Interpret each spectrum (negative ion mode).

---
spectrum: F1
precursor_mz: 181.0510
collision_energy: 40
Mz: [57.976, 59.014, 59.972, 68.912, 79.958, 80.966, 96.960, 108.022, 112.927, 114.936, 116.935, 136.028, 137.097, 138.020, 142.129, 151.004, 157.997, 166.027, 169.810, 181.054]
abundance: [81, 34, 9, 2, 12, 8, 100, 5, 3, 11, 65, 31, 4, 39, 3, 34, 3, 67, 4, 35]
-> Ion formula C9H9O4-; adduct and structure open. Some main peaks are unassigned, so the spectrum may be mixed. The spectrum may be mixed. RT 3.4 min.

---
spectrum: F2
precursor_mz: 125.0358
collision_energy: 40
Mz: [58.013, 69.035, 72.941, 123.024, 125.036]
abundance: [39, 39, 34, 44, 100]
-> Ion formula C5H5N2O2-; adduct and structure open. The spectrum may be mixed. RT 2.3 min.

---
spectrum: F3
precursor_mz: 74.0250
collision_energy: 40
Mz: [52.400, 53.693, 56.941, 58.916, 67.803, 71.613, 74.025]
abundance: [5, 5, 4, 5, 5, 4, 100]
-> Ion formula C2H4NO2-; adduct and structure open. May be an in-source fragment. RT 6.2 min.

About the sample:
Species: Mus musculus
MS platform: Thermo Q Exactive Plus Orbitrap
Treatment: untreated
Material: bone marrow-derived macrophages
Genotype: wild type
Sample: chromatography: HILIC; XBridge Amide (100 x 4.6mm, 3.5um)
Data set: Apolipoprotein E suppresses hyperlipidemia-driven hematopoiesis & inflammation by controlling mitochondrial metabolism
